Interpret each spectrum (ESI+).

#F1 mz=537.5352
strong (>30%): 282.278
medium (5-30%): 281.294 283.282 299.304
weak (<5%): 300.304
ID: Tentatively N-[2-(hexadecanoylamino)ethyl]hexadecanamide, CCCCCCCCCCCCCCCC(=O)NCCNC(=O)CCCCCCCCCCCCCCC or a related isomer (C34H68N2O2, [M+H]+). Class: Fatty Acyls. Retention time: 10.5 min.
Annotated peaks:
  m/z 281.294 C18H37N2+
  m/z 282.278 C18H36NO+
Structure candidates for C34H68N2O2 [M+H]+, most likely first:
  68% N-[2-(hexadecanoylamino)ethyl]hexadecanamide, CCCCCCCCCCCCCCCC(=O)NCCNC(=O)CCCCCCCCCCCCCCC
  32% not listed

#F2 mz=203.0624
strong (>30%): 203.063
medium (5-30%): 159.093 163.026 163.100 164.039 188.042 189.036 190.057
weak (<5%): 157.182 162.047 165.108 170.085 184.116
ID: Ion formula C11H11N2S+; adduct and structure open. A better scan would help confirm this. Retention time: 10.5 min.

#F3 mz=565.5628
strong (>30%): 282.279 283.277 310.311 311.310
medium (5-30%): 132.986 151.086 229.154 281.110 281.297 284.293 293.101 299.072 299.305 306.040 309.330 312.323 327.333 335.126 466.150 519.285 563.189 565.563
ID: Ion formula C36H73N2O2+; adduct and structure open. A better scan would help confirm this. Retention time: 10.5 min.

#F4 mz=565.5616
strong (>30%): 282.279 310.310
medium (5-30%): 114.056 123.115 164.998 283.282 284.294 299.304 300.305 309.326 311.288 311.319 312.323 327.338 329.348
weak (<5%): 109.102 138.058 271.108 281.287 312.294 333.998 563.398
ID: Likely N-[2-(hexadecanoylamino)ethyl]octadecanamide, CCCCCCCCCCCCCCCCCC(=O)NCCNC(=O)CCCCCCCCCCCCCCC or a close isomer (C36H72N2O2, [M+H]+). Class: Fatty Acyls. Retention time: 10.6 min.
Annotated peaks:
  m/z 109.102 C8H13+
  m/z 282.279 C18H36NO+
  m/z 284.294 C18H38NO+
  m/z 299.304 C18H39N2O+
  m/z 309.326 C20H41N2+
  m/z 310.310 C20H40NO+
Structure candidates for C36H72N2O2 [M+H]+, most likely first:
  75% N-[2-(hexadecanoylamino)ethyl]octadecanamide, CCCCCCCCCCCCCCCCCC(=O)NCCNC(=O)CCCCCCCCCCCCCCC
  25% not listed

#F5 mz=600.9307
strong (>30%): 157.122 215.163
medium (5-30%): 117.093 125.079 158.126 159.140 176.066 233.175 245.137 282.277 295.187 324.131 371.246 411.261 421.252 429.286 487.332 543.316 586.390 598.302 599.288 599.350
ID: By mass alone: 157.122 C9H17O2+. Retention time: 10.6 min.

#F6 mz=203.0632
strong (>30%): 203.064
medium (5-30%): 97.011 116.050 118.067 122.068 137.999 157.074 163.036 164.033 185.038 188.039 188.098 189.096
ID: Best ion formula, uncertain: C11H11N2S+. Retention time: 10.7 min.

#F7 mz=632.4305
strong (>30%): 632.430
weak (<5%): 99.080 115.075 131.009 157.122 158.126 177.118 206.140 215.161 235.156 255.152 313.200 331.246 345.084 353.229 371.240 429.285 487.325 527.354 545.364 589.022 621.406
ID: By mass alone: 157.122 C9H17O2+, 115.075 C6H11O2+, 99.080 C6H11O+. Retention time: 11.0 min.

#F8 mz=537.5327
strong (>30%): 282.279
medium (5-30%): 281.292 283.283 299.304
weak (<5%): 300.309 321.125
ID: Tentatively N-[2-(hexadecanoylamino)ethyl]hexadecanamide, CCCCCCCCCCCCCCCC(=O)NCCNC(=O)CCCCCCCCCCCCCCC or a related isomer (C34H68N2O2, [M+H]+). A better scan would help confirm this. Retention time: 11.0 min.
Annotated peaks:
  m/z 282.279 C18H36NO+
  m/z 299.304 C18H39N2O+
Structure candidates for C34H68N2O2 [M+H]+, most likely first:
  65% N-[2-(hexadecanoylamino)ethyl]hexadecanamide, CCCCCCCCCCCCCCCC(=O)NCCNC(=O)CCCCCCCCCCCCCCC
  35% not listed

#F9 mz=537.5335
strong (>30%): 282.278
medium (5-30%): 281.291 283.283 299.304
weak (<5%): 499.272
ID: Tentatively N-[2-(hexadecanoylamino)ethyl]hexadecanamide, CCCCCCCCCCCCCCCC(=O)NCCNC(=O)CCCCCCCCCCCCCCC or a related isomer (C34H68N2O2, [M+H]+). A better scan would help confirm this. Retention time: 11.0 min.
Annotated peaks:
  m/z 282.278 C18H36NO+
  m/z 299.304 C18H39N2O+
Structure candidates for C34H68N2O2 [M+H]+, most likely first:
  70% N-[2-(hexadecanoylamino)ethyl]hexadecanamide, CCCCCCCCCCCCCCCC(=O)NCCNC(=O)CCCCCCCCCCCCCCC
  30% not listed

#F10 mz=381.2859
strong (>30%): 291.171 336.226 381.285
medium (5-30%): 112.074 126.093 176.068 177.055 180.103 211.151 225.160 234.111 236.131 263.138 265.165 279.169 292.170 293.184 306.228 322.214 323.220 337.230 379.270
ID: Best ion formula, uncertain: C20H37N4O3+. A better scan would help confirm this. Retention time: 11.1 min.

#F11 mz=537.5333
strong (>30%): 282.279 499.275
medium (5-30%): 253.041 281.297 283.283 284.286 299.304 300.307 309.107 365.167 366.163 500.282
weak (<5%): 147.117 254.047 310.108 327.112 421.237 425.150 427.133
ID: Likely N-[2-(hexadecanoylamino)ethyl]hexadecanamide, CCCCCCCCCCCCCCCC(=O)NCCNC(=O)CCCCCCCCCCCCCCC or a close isomer (C34H68N2O2, [M+H]+). Class: Fatty Acyls. Retention time: 11.2 min.
Annotated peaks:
  m/z 282.279 C18H36NO+
  m/z 299.304 C18H39N2O+
Structure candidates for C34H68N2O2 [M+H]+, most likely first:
  72% N-[2-(hexadecanoylamino)ethyl]hexadecanamide, CCCCCCCCCCCCCCCC(=O)NCCNC(=O)CCCCCCCCCCCCCCC
  28% not listed

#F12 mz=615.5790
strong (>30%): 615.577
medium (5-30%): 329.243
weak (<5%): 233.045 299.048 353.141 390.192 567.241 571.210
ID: Best ion formula, uncertain: C38H76N2NaO2+. Another ion of the same compound would help confirm this. Retention time: 11.3 min.

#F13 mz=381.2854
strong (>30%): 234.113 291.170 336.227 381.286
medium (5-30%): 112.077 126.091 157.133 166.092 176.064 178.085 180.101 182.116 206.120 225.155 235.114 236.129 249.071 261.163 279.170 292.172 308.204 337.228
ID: Best ion formula, uncertain: C20H37N4O3+. A better scan would help confirm this. Retention time: 11.6 min.

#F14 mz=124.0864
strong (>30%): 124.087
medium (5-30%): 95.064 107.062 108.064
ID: Likely formula C6H9N3 ([M+H]+, ion C6H10N3+). Retention time: 13.0 min.

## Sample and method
Sample origin: Cutibacterium acnes
Acquired on: maXis
Study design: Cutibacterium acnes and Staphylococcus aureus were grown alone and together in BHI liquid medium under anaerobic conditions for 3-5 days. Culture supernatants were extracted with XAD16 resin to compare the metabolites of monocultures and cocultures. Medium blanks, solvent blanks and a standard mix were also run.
Material: culture supernatant XAD16 extract
Treatment: monoculture
Method: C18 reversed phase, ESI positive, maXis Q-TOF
Strain: KPA171202
Medium: BHI liquid medium
Setting: anaerobic culture
Title: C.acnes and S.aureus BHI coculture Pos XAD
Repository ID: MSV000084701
